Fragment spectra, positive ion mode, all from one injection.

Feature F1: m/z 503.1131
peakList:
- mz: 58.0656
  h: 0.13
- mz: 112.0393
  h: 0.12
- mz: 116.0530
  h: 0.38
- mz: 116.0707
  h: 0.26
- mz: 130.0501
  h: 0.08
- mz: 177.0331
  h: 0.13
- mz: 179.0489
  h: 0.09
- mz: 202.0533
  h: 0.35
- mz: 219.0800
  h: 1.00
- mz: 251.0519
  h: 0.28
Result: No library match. Formula candidates: C23H23N2O9S+ (score 0.17, explains 93%). Small ions: 130.0501 C5H8NO3+, 116.0707 C5H10NO2+, 112.0393 C5H6NO2+, 58.0656 C3H8N+. Elutes at 3.9 min.

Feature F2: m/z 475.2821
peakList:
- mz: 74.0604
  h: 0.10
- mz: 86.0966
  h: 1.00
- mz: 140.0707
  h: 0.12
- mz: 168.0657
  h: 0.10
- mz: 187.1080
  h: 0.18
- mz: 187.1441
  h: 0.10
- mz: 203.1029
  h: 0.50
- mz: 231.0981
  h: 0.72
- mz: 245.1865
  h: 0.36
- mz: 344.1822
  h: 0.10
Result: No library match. Formula candidates: C26H39N2O6+ (score 0.11, explains 92%). Small ions: 168.0657 C8H10NO3+, 140.0707 C7H10NO2+, 86.0966 C5H12N+, 74.0604 C3H8NO+. Elutes at 4.0 min.

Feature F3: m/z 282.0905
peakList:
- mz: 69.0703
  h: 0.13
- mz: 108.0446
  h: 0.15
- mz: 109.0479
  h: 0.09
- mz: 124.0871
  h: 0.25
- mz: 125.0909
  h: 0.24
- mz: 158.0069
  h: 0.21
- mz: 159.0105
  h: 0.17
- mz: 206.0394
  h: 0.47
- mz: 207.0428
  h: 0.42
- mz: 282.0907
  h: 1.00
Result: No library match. No formula scored well. Small ions: 124.0871 C6H10N3+, 108.0446 C6H6NO+, 69.0703 C5H9+. Elutes at 4.0 min.

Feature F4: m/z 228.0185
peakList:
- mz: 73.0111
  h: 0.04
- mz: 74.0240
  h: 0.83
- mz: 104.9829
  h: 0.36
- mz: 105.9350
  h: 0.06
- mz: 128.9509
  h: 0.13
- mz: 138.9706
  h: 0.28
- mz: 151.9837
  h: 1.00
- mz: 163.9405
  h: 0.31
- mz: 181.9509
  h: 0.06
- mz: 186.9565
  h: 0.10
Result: [M+H]+ of C6H13NO2S3; best candidate, uncertain: 2-amino-3-(propyltrisulfanyl)propanoic acid, CCCSSSCC(N)C(=O)O. Likely class: Carboxylic acids and derivatives. Confidence 0.57. Elutes at 4.0 min.
Fragment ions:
73.0111 C3H5S+
74.0240 C2H4NO2+
104.9829 C3H5S2+
128.9509 CH5OS3+ loss of C5H9NO
138.9706 C3H7S3+ loss of C3H7NO2
151.9837 C3H6NO2S2+ loss of C3H8S
Ranked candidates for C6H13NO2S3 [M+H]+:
2-amino-3-(propyltrisulfanyl)propanoic acid, CCCSSSCC(N)C(=O)O 0.57
other 0.43

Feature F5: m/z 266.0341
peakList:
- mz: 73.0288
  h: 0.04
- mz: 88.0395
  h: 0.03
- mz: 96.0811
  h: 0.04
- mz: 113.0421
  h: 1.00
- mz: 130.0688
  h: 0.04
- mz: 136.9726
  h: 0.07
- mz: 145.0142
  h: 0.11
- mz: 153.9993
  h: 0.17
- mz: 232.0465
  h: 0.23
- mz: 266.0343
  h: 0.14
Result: Tentative composition C9H16NO2S3+. Confidence 0.61. Elutes at 4.0 min.
Fragment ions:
113.0421 C6H9S+
136.9726 C3H5O2S2+
145.0142 C6H9S2+
153.9993 C3H8NO2S2+
232.0465 C9H14NO2S2+ loss of H2S
266.0343 precursor

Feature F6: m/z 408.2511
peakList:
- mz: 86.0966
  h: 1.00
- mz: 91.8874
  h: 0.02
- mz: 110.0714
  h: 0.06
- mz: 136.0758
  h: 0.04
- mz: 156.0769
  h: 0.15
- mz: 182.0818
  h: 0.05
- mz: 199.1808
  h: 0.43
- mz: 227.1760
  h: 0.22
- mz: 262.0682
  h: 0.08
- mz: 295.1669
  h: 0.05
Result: Tentatively Ile-Ile-Tyr, CCC(C)C(N)C(=O)NC(C(=O)NC(Cc1ccc(O)cc1)C(=O)O)C(C)CC or a related isomer (C21H33N3O5, [M+H]+). Likely class: Polypeptides. Confidence 0.53. Elutes at 4.0 min.
Fragment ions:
86.0966 C5H12N+
110.0714 C5H8N3+
156.0769 C6H10N3O2+
182.0818 C9H12NO3+
199.1808 C11H23N2O+
227.1760 C12H23N2O2+
Ranked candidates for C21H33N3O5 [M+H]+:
Ile-Ile-Tyr, CCC(C)C(N)C(=O)NC(C(=O)NC(Cc1ccc(O)cc1)C(=O)O)C(C)CC 0.14
Ile-Leu-Tyr, CCC(C)C(N)C(=O)NC(CC(C)C)C(=O)NC(Cc1ccc(O)cc1)C(=O)O 0.08
Leu-Leu-Tyr, CC(C)CC(N)C(=O)NC(CC(C)C)C(=O)NC(Cc1ccc(O)cc1)C(=O)O 0.06
Leu-Ile-Tyr, CCC(C)C(NC(=O)C(N)CC(C)C)C(=O)NC(Cc1ccc(O)cc1)C(=O)O 0.06
other 0.66

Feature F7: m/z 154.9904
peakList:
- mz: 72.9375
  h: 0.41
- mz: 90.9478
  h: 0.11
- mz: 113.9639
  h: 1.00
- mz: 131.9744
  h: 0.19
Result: Likely inorganic or metal-containing ion. Confidence 0.80. Elutes at 4.0 min.

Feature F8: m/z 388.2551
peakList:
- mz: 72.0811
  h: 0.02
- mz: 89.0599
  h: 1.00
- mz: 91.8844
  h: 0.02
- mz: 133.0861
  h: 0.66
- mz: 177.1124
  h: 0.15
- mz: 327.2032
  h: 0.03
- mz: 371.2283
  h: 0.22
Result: Likely Octaethylene glycol, OCCOCCOCCOCCOCCOCCOCCOCCO (C16H34O9, [M+NH4]+). Likely class: Organooxygen compounds. Confidence 0.90. Elutes at 4.1 min.
Fragment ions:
89.0599 C4H9O2+ (*CCOCCO)
133.0861 C6H13O3+ (*CCOCCOCCO)
177.1124 C8H17O4+ (*CCOCCOCCOCCO)
371.2283 C16H35O9+ loss of NH3
Ranked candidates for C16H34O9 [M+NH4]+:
Octaethylene glycol, OCCOCCOCCOCCOCCOCCOCCOCCO 0.90
other 0.10

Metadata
Instrument: Q Exactive
Study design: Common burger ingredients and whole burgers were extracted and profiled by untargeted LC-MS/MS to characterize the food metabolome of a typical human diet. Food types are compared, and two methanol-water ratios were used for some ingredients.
Sample metadata: method: reverse phase C18, positive ESI, Q Exactive; extract: methanol-water 1:1; material: Onions
Title: Burger ingredients common human diet
Tags: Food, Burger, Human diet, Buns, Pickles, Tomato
